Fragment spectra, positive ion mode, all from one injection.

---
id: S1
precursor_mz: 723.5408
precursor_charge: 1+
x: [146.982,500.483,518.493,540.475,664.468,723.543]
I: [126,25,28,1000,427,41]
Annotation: Tentatively the lipid SM 34:2;O2 (C39H77N2O6P, [M+Na]+). Eluted at 16.4 min.
Fragment ions: 146.982 C2H5NaO4P+; 664.468 C36H68NNaO6P+ (loss of C3H9N); 723.543 precursor

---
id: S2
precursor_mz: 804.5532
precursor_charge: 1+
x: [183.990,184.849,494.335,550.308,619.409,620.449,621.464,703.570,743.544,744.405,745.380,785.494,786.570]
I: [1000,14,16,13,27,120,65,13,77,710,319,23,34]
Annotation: The ion is C46H79NO8P+. This scan alone may not settle the call. Some main peaks are unassigned, so the spectrum may be mixed. Eluted at 16.7 min.

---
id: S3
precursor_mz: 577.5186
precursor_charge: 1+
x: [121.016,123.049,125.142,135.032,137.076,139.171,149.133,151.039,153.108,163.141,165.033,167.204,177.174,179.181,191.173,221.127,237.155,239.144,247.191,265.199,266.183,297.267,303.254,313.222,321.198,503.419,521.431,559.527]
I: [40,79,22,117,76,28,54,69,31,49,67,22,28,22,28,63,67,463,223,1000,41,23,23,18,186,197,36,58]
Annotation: The ion is C37H69O4+. This scan alone may not settle the call. Some main peaks are unassigned, so the spectrum may be mixed. Eluted at 16.7 min.

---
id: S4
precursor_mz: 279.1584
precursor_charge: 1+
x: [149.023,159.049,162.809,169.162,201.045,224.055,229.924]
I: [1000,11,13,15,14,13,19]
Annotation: Likely formula C16H22O4 ([M+H]+, ion C16H23O4+). Eluted at 16.8 min.
Structure candidates for C16H22O4 [M+H]+, most likely first: Dibutyl phthalate, CCCCOC(=O)c1ccccc1C(=O)OCCCC 0.30; Diisobutyl phthalate, CC(C)COC(=O)c1ccccc1C(=O)OCC(C)C 0.08; MEHP, CCCCC(CC)COC(=O)c1ccccc1C(=O)O 0.05; Octyl hydrogen phthalate, CCCCCCCCOC(=O)c1ccccc1C(=O)O 0.05; something else 0.52
Fragment ions: 149.023 C8H5O3+

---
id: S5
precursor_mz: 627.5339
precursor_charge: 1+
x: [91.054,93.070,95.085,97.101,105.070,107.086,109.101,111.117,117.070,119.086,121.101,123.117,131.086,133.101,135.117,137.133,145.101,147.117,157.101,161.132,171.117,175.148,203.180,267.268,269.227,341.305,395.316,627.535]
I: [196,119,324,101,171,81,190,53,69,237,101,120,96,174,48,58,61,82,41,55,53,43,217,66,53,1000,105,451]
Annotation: Best ion formula, uncertain: C41H71O4+. Eluted at 16.9 min.
Fragment ions: 91.054 C7H7+; 93.070 C7H9+; 95.085 C7H11+; 97.101 C7H13+; 105.070 C8H9+; 107.086 C8H11+; 109.101 C8H13+; 111.117 C8H15+; 117.070 C9H9+; 119.086 C9H11+; 121.101 C9H13+; 123.117 C9H15+; 131.086 C10H11+; 133.101 C10H13+; 135.117 C10H15+; 137.133 C10H17+; 145.101 C11H13+; 147.117 C11H15+; 157.101 C12H13+; 161.132 C12H17+; 171.117 C13H15+; 175.148 C13H19+; 203.180 C15H23+; 267.268 C18H35O+; 269.227 C20H29+; 341.305 C21H41O3+; 395.316 C24H43O4+; 627.535 precursor

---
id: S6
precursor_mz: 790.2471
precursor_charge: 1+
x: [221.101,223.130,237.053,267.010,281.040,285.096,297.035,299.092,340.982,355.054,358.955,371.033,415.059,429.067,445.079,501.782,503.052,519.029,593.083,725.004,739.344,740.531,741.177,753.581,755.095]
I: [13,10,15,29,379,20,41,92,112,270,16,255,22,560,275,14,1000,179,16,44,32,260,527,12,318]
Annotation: Likely siloxane background ion. This scan alone may not settle the call. Eluted at 17.0 min.

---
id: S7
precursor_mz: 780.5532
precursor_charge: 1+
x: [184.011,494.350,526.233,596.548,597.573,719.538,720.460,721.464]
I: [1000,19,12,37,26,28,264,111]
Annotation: The ion is C44H79NO8P+. Eluted at 17.0 min.

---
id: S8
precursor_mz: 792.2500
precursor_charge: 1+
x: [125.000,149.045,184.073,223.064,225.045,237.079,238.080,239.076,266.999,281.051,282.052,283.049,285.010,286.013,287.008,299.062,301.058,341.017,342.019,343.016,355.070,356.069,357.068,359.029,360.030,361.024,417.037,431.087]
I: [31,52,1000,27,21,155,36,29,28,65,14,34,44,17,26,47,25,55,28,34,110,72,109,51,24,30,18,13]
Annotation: Likely siloxane background ion. This scan alone may not settle the call. Eluted at 17.0 min.

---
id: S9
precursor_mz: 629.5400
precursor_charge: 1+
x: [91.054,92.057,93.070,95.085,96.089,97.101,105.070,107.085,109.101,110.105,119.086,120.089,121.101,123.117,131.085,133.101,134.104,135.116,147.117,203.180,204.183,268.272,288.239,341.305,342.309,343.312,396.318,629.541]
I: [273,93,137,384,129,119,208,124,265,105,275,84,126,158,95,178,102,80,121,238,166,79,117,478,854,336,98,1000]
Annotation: Best ion formula, uncertain: C41H71O4+. Class: Glycerolipids. The selected precursor is its M+2 isotope peak. Eluted at 17.1 min.

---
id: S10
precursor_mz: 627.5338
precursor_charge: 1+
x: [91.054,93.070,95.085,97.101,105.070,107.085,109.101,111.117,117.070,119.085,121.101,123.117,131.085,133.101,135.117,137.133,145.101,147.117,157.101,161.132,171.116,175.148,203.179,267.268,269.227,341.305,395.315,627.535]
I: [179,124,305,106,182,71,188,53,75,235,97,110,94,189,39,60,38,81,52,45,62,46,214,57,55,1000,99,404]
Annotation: Best ion formula, uncertain: C41H71O4+. Eluted at 17.1 min.
Fragment ions: 91.054 C7H7+; 93.070 C7H9+; 95.085 C7H11+; 97.101 C7H13+; 105.070 C8H9+; 107.085 C8H11+; 109.101 C8H13+; 111.117 C8H15+; 117.070 C9H9+; 119.085 C9H11+; 121.101 C9H13+; 123.117 C9H15+; 131.085 C10H11+; 133.101 C10H13+; 137.133 C10H17+; 147.117 C11H15+; 157.101 C12H13+; 161.132 C12H17+; 171.116 C13H15+; 175.148 C13H19+; 203.179 C15H23+; 267.268 C18H35O+; 269.227 C20H29+; 341.305 C21H41O3+; 395.315 C24H43O4+; 627.535 precursor

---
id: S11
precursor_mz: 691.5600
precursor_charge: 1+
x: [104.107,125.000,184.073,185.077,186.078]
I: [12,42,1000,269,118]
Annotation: Likely inorganic or metal-containing ion. This scan alone may not settle the call. Eluted at 17.1 min.

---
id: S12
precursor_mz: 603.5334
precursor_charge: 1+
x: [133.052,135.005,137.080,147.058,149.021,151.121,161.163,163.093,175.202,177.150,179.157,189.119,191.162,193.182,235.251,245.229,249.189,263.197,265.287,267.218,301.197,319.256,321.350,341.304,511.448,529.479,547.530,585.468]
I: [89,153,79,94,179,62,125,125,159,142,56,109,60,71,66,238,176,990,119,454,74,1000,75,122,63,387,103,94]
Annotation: Best ion formula, uncertain: C39H71O4+. Some main peaks are unassigned, so the spectrum may be mixed. Eluted at 17.2 min.

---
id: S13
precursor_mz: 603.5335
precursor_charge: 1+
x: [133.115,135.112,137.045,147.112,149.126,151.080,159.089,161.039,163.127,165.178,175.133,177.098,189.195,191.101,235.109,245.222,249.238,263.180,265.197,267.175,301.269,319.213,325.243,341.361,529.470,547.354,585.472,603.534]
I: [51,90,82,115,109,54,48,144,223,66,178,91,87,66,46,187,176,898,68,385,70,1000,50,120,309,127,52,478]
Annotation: Best ion formula, uncertain: C39H71O4+. Some main peaks are unassigned, so the spectrum may be mixed. Eluted at 17.4 min.

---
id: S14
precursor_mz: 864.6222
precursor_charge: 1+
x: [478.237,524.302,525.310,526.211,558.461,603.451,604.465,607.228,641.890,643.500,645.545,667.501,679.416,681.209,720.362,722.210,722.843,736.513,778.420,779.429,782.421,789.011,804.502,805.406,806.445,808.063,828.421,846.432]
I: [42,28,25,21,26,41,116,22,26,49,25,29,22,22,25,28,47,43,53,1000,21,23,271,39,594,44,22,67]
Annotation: Best ion formula, uncertain: C46H90NO11S+. This scan alone may not settle the call. Some main peaks are unassigned, so the spectrum may be mixed. Eluted at 17.4 min.

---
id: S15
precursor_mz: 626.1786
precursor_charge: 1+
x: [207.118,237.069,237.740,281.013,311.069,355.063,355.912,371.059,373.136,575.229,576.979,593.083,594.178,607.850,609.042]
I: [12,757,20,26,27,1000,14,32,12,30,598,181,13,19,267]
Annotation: Likely siloxane background ion. This scan alone may not settle the call. Eluted at 17.5 min.

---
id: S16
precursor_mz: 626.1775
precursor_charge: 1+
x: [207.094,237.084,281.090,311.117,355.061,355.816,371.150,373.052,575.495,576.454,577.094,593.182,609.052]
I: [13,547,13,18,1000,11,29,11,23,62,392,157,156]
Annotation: Likely siloxane background ion. This scan alone may not settle the call. Eluted at 17.6 min.

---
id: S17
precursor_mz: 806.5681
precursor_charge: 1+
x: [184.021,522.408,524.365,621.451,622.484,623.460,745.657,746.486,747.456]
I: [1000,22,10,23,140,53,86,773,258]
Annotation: Best ion formula, uncertain: C46H81NO8P+. Eluted at 17.7 min.

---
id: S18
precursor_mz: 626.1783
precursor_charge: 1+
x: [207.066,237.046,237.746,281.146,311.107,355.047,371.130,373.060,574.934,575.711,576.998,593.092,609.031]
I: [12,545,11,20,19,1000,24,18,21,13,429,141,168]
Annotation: Likely siloxane background ion. This scan alone may not settle the call. Eluted at 17.8 min.

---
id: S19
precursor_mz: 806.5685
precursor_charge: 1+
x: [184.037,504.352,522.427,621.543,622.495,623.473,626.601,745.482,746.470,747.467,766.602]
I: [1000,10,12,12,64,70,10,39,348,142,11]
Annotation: Likely formula C46H80NO8P ([M+H]+, ion C46H81NO8P+). Class: Glycerophospholipids. Eluted at 17.9 min.
Fragment ions: 184.037 C4H11NO5P+; 622.495 C37H69NO4P+

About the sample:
Source: Homo sapiens
Acquired on: LTQ Velos ETD
Preparation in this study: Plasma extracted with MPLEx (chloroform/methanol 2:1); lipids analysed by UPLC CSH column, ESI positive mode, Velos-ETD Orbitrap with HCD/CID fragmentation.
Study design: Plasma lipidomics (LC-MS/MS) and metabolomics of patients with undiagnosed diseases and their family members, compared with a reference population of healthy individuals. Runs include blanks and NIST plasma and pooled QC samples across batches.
Method: LC-MS/MS lipidomics, positive mode
Clinical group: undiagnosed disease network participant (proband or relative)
Material: blood plasma
Project: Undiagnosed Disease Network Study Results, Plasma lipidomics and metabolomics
